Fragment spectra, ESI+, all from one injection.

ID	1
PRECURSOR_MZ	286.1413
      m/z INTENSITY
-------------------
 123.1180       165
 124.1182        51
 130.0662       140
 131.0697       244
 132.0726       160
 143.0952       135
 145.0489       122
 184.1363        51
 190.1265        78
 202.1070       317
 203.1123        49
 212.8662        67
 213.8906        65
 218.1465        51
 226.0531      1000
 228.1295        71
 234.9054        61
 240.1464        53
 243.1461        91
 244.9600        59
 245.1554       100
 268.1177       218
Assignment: By mass alone: 130.0662 C9H8N+, 123.1180 C9H15+. RT = 13.3 min

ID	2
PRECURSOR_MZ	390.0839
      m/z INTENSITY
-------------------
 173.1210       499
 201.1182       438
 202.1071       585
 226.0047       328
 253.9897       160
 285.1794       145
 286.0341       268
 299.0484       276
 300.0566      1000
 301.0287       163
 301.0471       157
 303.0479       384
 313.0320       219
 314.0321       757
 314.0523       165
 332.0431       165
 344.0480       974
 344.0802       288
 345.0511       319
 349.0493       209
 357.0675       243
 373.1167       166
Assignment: Neutral losses: CH2O2 to 344.0802, C2H6O to 344.0480. Candidate ion formulas, none certain: C15H20NO9S+ (93% of fragment height). Top candidate: [M+H]+ of C15H19NO9S. Under C15H20NO9S+: fragment formulas: 344.0802 C14H18NO7S+, 344.0480 C13H14NO8S+, 332.0431 C12H14NO8S+, 314.0321 C12H12NO7S+, 303.0479 C15H11O7+, 300.0566 C12H14NO6S+, 286.0341 C14H8NO6+, 226.0047 C5H8NO7S+, 202.1071 C9H16NO4+. RT = 13.4 min

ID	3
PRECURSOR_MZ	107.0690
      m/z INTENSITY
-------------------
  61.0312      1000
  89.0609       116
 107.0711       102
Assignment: C4H11O3+; most likely C4H10O3 as [M+H]+. No structure assigned. Some main peaks are unassigned, so the spectrum may be mixed. RT = 13.8 min

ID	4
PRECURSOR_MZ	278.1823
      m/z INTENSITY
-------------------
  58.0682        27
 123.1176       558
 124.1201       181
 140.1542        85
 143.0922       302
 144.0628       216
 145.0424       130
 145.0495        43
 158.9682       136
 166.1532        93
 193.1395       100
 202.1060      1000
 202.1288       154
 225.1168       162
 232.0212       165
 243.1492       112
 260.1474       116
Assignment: Neutral losses: H2O + NH3 to 243.1492. By mass alone: 123.1176 C9H15+. RT = 13.2 min

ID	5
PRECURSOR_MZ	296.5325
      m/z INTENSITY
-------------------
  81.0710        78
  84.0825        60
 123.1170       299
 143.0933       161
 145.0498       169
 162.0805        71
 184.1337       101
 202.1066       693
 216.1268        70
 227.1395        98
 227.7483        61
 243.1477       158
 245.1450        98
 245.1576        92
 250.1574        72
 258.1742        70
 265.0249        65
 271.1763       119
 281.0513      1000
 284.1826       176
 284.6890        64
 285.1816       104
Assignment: By mass alone: 84.0825 C5H10N+, 81.0710 C6H9+. RT = 13.2 min

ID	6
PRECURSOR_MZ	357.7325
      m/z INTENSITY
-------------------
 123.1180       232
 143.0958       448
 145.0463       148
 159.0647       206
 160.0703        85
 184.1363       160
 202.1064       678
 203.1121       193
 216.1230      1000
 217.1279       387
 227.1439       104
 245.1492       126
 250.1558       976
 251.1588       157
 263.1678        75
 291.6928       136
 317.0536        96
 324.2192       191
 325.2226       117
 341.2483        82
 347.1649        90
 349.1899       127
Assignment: By mass alone: 123.1180 C9H15+. RT = 13.4 min

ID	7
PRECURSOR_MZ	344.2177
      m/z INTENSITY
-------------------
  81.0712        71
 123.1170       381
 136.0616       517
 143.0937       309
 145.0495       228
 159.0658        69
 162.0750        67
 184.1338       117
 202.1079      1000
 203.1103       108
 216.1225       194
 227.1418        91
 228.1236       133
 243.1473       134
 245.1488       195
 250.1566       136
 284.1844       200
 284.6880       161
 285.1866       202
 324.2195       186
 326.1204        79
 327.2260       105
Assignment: By mass alone: 81.0712 C6H9+. RT = 13.8 min

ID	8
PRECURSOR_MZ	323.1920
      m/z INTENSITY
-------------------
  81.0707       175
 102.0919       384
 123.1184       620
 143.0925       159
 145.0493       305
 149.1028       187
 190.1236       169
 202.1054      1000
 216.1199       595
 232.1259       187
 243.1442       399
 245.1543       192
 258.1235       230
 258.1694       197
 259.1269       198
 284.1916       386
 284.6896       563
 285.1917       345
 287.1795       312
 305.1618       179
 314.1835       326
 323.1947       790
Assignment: By mass alone: 123.1184 C9H15+, 81.0707 C6H9+. RT = 13.5 min

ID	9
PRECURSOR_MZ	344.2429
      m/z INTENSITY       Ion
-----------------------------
  81.0709        52   C6H9+
 102.0904        54 C5H12NO+
 123.1169       138  C9H15+
 130.1226        77 C7H16NO+
 143.0951        82
 145.0494        89 C6H9O4+ loss of C12H25NO
 184.1322        60 C10H18NO2+ loss of C8H16O3
 202.1069       398 C9H16NO4+ loss of C9H18O
 203.1100        63
 216.1216        71 C10H18NO4+ loss of C8H16O
 227.1355        55
 228.1276        42
 243.1500        64
 245.1499        98
 250.1599        66
 284.1907       102
 284.6846        71
 285.1836        77
 298.1175        43
 302.1964        67 C15H28NO5+ loss of C3H6
 324.2260        89
 344.2453      1000 precursor
Assignment: Tentative composition C18H34NO5+. This spectrum alone may not be enough to confirm it. RT = 13.3 min

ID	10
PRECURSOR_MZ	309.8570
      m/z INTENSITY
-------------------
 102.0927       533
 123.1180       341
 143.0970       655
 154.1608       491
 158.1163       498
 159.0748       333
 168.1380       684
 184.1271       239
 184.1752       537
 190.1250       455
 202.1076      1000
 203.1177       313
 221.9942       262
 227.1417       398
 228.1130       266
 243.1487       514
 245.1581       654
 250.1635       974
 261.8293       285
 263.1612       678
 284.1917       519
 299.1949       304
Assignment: Unassigned. RT = 13.3 min

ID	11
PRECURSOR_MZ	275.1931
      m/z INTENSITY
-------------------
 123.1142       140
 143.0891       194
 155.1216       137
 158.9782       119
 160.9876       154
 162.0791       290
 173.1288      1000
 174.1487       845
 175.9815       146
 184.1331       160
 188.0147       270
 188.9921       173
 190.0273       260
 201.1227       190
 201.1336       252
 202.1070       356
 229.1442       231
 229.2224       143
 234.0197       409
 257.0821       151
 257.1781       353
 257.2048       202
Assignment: Ion formula C13H27N2O4+; adduct and structure open. This scan alone may not settle the call. RT = 13.4 min

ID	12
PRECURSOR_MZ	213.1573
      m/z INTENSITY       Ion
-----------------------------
  72.0826        28 C4H10N+ loss of C7H11NO2
  86.0978        33 C5H12N+ loss of C6H9NO2
 114.0917         5
 140.1435       102 C9H18N+ loss of C2H3NO2
 168.1392        97 C10H18NO+ loss of CH3NO
 185.1659       232 C10H21N2O+ loss of CO
 213.1599      1000 precursor
Assignment: C11H21N2O2+; most likely C11H20N2O2 as [M+H]+. No structure assigned. Likely class: Carboxylic acids and derivatives. RT = 13.2 min

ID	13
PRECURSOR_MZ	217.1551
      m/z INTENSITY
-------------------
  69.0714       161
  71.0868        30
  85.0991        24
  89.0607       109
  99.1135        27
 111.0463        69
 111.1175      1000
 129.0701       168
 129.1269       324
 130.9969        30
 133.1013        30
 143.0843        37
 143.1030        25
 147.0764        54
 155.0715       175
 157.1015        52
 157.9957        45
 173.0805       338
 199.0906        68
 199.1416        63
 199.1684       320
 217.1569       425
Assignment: By mass alone: 111.1175 C8H15+, 89.0607 C4H9O2+, 69.0714 C5H9+. RT = 13.9 min

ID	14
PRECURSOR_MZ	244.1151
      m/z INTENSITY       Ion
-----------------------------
  87.0435         9
 112.0782        28
 115.0394       200 C5H7O3+ loss of C6H11NO2
 130.0863       153 C6H12NO2+ loss of C5H6O3
 157.0342        16
 158.9796        16
 184.0971       212 C9H14NO3+ loss of C2H4O2
 184.1353        17
 200.0569         9
 202.1136         9
 203.0610        14
 208.0698        19
 208.1370         9
 209.1274        19
 209.1478        19
 212.0920       442 C10H14NO4+ loss of CH4O
 215.9000         9
 230.1080        34
 244.1186      1000 precursor
Assignment: C11H18NO5+; most likely C11H17NO5 as [M+H]+. No structure assigned. RT = 13.3 min

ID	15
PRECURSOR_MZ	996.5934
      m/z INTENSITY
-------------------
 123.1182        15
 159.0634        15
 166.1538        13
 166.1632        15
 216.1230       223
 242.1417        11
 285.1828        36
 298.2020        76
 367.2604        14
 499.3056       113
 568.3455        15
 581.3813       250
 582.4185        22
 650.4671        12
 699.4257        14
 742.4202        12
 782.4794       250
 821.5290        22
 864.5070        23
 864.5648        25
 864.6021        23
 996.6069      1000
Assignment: Neutral losses: C5H8O4 to 864.5648. By mass alone: 123.1182 C9H15+. RT = 13.1 min

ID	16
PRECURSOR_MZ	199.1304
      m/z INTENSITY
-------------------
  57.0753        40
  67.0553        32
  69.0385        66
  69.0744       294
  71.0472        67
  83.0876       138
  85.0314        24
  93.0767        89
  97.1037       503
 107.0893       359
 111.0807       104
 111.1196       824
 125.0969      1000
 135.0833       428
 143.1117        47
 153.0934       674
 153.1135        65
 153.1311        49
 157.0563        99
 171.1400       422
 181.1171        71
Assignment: Tentative composition C11H19O3+. Another ion of the same compound would help confirm this. RT = 13.6 min

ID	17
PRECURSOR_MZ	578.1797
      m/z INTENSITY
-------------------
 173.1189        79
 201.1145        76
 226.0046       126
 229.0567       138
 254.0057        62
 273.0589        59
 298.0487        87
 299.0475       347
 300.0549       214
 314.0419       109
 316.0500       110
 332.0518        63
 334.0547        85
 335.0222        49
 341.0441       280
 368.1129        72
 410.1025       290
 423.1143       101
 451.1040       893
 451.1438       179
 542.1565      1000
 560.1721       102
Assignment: Neutral losses: H2O to 560.1721. Candidate ion formulas, none certain: C27H33NO11P+ (100% of fragment height); C34H28NO8+ (96% of fragment height). Top candidate: [M+H]+ of C27H32NO11P. Under C27H33NO11P+: fragment formulas: 560.1721 C27H31NO10P+, 542.1565 C27H29NO9P+, 451.1438 C25H23O8+, 341.0441 C14H14O8P+, 314.0419 C12H13NO7P+, 254.0057 C6H9NO8P+, 201.1145 C10H17O4+, 173.1189 C9H17O3+. RT = 13.4 min

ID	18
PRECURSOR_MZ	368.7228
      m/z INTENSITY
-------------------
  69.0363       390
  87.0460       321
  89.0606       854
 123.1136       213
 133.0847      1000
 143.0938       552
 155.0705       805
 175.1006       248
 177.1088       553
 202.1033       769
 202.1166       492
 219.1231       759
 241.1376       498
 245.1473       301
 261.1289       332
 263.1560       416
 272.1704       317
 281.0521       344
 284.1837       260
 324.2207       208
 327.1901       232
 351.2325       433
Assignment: By mass alone: 89.0606 C4H9O2+, 87.0460 C4H7O2+. Commonly read as 89.0606 (polyethylene glycol unit), though other structures fit. RT = 13.6 min

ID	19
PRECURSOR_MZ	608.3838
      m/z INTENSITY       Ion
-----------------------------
  87.0466        64
  89.0614       457 C4H9O2+ from *CCOCCO
  89.0868        52
 131.0666        92
 133.0864      1000 C6H13O3+ from *CCOCCOCCO
 175.0937        21
 175.1028        80
 177.1124       473 C8H17O4+ from *CCOCCOCCOCCO
 221.1387       210 C10H21O5+ from *CCOCCOCCOCCOCCO
 265.1654        25
 283.1762        39
 309.2096       106
 397.2402        31
 547.3652        55
 591.3601       997 C26H55O14+ loss of NH3
 591.4053        59
 608.3755       221
Assignment: Likely HO-PEG13-OH, OCCOCCOCCOCCOCCOCCOCCOCCOCCOCCOCCOCCOCCO (C26H54O14, [M+NH4]+). Likely class: Organooxygen compounds. RT = 13.3 min.
Possible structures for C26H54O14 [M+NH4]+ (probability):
- HO-PEG13-OH, OCCOCCOCCOCCOCCOCCOCCOCCOCCOCCOCCOCCOCCO 0.84
- none of these 0.16

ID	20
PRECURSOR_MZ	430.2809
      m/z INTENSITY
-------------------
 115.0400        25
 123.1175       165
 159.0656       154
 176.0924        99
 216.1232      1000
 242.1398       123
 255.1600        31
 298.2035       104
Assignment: By mass alone: 123.1175 C9H15+. Candidate ion formulas, none certain: C22H40NO7+ (100% of fragment height). RT = 13.6 min

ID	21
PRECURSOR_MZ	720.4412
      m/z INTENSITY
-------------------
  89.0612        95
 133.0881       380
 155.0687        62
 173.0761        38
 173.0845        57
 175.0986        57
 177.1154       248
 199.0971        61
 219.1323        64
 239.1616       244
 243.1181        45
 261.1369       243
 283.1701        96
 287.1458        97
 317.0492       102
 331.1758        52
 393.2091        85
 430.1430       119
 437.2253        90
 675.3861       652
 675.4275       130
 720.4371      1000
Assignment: Neutral losses: CH3NO to 675.4275, C2H7N to 675.3861. By mass alone: 89.0612 C4H9O2+. RT = 13.4 min

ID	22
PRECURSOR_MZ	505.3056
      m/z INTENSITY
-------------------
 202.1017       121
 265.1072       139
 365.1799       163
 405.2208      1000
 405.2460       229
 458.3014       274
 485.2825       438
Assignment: Candidate ion formulas, none certain: C28H45N2O4S+ (100% of fragment height). RT = 13.1 min

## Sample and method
Acquired on: TripleTOF 5600
Run type: medium control
Treatment: 1 M NaCl (optimal)
Material: culture medium
Method: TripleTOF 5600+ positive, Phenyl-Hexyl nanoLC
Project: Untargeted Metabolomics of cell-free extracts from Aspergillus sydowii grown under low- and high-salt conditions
